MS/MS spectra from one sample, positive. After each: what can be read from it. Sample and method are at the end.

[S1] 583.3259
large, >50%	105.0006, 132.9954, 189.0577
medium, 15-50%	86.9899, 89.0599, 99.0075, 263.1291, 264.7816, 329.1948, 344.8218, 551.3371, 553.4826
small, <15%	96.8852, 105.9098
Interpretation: Low-mass fragments fit 99.0075 C4H3O3+, 89.0599 C4H9O2+. No confident formula. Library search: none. RT 6.7 min.

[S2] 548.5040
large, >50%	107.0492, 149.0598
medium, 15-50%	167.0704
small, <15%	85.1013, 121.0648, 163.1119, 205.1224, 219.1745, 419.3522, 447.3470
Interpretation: Tentatively Irganox 1076, CCCCCCCCCCCCCCCCCCOC(=O)CCc1cc(C(C)(C)C)c(O)c(C(C)(C)C)c1 or a related isomer (C35H62O3, [M+NH4]+). Likely class: Fatty Acyls. Estimated probability 0.68. RT 6.7 min.
Annotated peaks: 107.0492 C7H7O+; 149.0598 C9H9O2+; 163.1119 C11H15O+; 167.0704 C9H11O3+; 419.3522 C27H47O3+
Candidates for C35H62O3 [M+NH4]+, with the chance of each: Irganox 1076, CCCCCCCCCCCCCCCCCCOC(=O)CCc1cc(C(C)(C)C)c(O)c(C(C)(C)C)c1: 68%; none of these: 32%

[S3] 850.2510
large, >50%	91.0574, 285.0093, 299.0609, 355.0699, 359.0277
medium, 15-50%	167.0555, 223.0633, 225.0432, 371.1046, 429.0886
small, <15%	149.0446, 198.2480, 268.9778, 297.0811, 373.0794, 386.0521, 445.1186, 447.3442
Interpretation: Reads as siloxane background ion. Estimated probability 0.95. RT 6.7 min.

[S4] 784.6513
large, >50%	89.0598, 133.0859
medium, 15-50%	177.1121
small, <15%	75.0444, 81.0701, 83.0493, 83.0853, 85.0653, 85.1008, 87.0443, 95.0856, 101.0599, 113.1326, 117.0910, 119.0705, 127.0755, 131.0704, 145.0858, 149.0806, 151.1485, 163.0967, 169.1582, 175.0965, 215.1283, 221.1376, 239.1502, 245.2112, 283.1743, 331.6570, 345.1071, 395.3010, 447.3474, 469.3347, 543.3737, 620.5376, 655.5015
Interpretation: Ion C42H90NO11+, likely [M+NH4]+ of C42H86O11; structure open. Estimated probability 0.77. RT 6.7 min.
Annotated peaks: 75.0444 C3H7O2+; 81.0701 C6H9+; 87.0443 C4H7O2+; 95.0856 C7H11+; 101.0599 C5H9O2+; 113.1326 C8H17+; 117.0910 C6H13O2+; 131.0704 C6H11O3+; 145.0858 C7H13O3+; 151.1485 C11H19+; 175.0965 C8H15O4+; 215.1283 C11H19O4+; 245.2112 C14H29O3+; 283.1743 C12H27O7+; 395.3010 C20H43O7+

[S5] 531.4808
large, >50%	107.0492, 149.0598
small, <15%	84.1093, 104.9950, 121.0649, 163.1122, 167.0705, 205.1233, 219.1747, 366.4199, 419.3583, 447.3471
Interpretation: Low-mass fragments fit 163.1122 C11H15O+, 107.0492 C7H7O+. Formula candidates: C32H67O3S+, score 0.36. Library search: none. RT 6.8 min.

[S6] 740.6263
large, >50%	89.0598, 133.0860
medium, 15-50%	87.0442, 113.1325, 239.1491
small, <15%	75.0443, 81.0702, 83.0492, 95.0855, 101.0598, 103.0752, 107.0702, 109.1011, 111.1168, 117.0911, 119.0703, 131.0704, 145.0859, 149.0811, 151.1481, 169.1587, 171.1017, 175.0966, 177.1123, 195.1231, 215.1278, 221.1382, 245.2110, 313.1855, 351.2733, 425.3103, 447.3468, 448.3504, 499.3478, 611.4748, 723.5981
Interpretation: Low-mass fragments fit 151.1481 C11H19+, 149.0811 C6H13O4+, 133.0860 C6H13O3+, 131.0704 C6H11O3+, 119.0703 C5H11O3+, 117.0911 C6H13O2+, 113.1325 C8H17+, 109.1011 C8H13+, 101.0598 C5H9O2+, 95.0855 C7H11+, 89.0598 C4H9O2+, 87.0442 C4H7O2+, 83.0492 C5H7O+, 81.0702 C6H9+, 75.0443 C3H7O2+. No confident formula. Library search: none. RT 6.8 min.

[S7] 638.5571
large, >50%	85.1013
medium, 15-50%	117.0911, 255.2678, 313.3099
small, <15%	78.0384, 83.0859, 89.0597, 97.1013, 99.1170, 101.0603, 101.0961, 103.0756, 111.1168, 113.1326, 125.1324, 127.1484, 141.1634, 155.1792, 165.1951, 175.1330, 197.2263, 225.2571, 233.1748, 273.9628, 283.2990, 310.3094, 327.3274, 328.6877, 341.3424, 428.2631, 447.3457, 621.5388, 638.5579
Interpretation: Ion C35H76NO8+, likely [M+NH4]+ of C35H72O8; structure open. Estimated probability 0.82. RT 6.8 min.
Annotated peaks: 83.0859 C6H11+; 85.1013 C6H13+; 97.1013 C7H13+; 99.1170 C7H15+; 101.0961 C6H13O+; 111.1168 C8H15+; 113.1326 C8H17+; 117.0911 C6H13O2+; 127.1484 C9H19+; 255.2678 C17H35O+; 310.3094 C20H40NO+; 313.3099 C20H41O2+; 341.3424 C22H45O2+; 638.5579 C35H76NO8+ (precursor)
Candidates for C35H72O8 [M+NH4]+, with the chance of each: CCCCCCCCCCCCCCOCC(C)OCC(C)OCC(C)OCC(C)OCC(C)OCC(C)OCC(C)O (in silico): 18%; none of these: 82%

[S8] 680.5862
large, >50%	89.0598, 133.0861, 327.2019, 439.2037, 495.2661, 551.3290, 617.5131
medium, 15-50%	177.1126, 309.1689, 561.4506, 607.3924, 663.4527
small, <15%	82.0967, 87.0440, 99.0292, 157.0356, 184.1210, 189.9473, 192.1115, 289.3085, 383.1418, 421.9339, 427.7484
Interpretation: Low-mass fragments fit 133.0861 C6H13O3+, 89.0598 C4H9O2+, 87.0440 C4H7O2+. No confident formula. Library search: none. RT 6.8 min.

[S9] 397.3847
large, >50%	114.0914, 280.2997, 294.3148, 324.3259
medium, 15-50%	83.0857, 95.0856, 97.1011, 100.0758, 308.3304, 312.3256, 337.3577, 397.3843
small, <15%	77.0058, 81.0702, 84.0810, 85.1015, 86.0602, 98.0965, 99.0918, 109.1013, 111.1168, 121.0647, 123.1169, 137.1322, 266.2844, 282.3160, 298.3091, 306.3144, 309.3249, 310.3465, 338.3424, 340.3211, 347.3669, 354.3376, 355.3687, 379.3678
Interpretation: Low-mass fragments fit 123.1169 C9H15+, 121.0647 C8H9O+, 114.0914 C6H12NO+, 111.1168 C8H15+, 109.1013 C8H13+, 100.0758 C5H10NO+, 99.0918 C5H11N2+, 98.0965 C6H12N+, 97.1011 C7H13+, 95.0856 C7H11+, 86.0602 C4H8NO+, 85.1015 C6H13+, 84.0810 C5H10N+, 83.0857 C6H11+, 81.0702 C6H9+. No confident formula. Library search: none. RT 6.8 min.

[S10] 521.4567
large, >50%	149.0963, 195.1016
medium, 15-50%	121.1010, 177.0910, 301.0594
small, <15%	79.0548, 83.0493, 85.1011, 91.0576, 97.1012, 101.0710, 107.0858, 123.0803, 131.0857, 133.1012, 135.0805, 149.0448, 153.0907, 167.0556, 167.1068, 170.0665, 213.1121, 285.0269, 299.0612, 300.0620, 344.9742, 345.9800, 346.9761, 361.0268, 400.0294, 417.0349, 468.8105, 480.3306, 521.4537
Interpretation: Tentative composition C33H61O4+. Estimated probability 0.65. RT 6.8 min.
Annotated peaks: 83.0493 C5H7O+; 107.0858 C8H11+; 121.1010 C9H13+; 133.1012 C10H13+; 135.0805 C9H11O+; 149.0963 C10H13O+; 167.1068 C10H15O2+; 177.0910 C11H13O2+; 195.1016 C11H15O3+; 213.1121 C11H17O4+; 521.4537 C33H61O4+ (precursor)

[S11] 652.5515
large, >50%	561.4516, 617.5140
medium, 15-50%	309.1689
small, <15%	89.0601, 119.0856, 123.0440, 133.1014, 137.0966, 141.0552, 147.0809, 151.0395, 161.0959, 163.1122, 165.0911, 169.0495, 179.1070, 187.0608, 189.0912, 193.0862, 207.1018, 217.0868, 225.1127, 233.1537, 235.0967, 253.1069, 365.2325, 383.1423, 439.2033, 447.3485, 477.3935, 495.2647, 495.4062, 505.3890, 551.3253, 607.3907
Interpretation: Ion C39H74NO6+, likely [M+NH4]+ of C39H70O6; structure open. Estimated probability 0.77. RT 6.8 min.
Annotated peaks: 165.0911 C10H13O2+; 207.1018 C12H15O3+; 253.1069 C13H17O5+; 309.1689 C17H25O5+; 477.3935 C30H53O4+; 617.5140 C39H69O5+

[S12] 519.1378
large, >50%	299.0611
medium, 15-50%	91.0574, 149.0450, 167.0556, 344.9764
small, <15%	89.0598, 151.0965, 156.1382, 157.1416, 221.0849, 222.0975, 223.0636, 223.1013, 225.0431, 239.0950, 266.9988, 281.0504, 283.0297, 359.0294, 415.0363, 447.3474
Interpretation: Reads as siloxane background ion. Estimated probability 0.95. RT 6.9 min.

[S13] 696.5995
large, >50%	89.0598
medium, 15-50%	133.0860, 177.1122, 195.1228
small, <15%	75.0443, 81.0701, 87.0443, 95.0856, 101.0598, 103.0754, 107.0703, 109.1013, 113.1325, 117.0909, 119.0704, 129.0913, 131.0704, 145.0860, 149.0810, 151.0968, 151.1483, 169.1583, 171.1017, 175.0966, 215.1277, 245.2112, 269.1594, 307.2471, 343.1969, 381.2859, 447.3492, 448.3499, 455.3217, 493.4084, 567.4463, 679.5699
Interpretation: Tentative composition C38H82NO9+. Estimated probability 0.59. RT 6.9 min.
Annotated peaks: 75.0443 C3H7O2+; 87.0443 C4H7O2+; 95.0856 C7H11+; 101.0598 C5H9O2+; 109.1013 C8H13+; 113.1325 C8H17+; 117.0909 C6H13O2+; 119.0704 C5H11O3+; 129.0913 C7H13O2+; 131.0704 C6H11O3+; 149.0810 C6H13O4+; 151.1483 C11H19+; 175.0966 C8H15O4+; 195.1228 C8H19O5+; 215.1277 C11H19O4+; 245.2112 C14H29O3+; 269.1594 C11H25O7+; 307.2471 C16H35O5+; 343.1969 C14H31O9+; 381.2859 C19H41O7+; 455.3217 C22H47O9+; 567.4463 C30H63O9+; 679.5699 C38H79O9+

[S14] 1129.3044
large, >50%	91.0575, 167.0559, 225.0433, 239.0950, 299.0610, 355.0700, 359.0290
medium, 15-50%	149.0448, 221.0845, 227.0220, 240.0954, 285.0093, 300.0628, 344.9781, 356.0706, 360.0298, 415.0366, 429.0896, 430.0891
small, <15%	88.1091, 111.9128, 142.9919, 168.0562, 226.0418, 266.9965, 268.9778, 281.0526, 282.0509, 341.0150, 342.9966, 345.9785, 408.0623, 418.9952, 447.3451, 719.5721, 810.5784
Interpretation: Reads as siloxane background ion. Estimated probability 0.95. RT 6.9 min.

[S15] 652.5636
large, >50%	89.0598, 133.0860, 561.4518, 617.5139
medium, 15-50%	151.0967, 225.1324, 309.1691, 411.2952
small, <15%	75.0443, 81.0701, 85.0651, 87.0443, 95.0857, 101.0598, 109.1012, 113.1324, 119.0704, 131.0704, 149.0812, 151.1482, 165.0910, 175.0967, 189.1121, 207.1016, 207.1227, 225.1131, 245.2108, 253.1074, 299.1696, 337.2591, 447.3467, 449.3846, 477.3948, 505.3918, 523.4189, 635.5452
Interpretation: Low-mass fragments fit 151.1482 C11H19+, 151.0967 C6H15O4+, 149.0812 C6H13O4+, 133.0860 C6H13O3+, 131.0704 C6H11O3+, 119.0704 C5H11O3+, 113.1324 C8H17+, 109.1012 C8H13+, 101.0598 C5H9O2+, 95.0857 C7H11+, 89.0598 C4H9O2+, 87.0443 C4H7O2+, 75.0443 C3H7O2+. No confident formula. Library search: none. RT 6.9 min.

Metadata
Source: Amycolatopsis
Mass spectrometer: Q-Exactive
Study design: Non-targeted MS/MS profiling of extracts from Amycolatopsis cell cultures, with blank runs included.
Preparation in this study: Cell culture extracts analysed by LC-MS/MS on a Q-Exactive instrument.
Material: cell culture extract
Method: Q-Exactive LC-MS/MS
Project: Amycolatopsis Extracts
MassIVE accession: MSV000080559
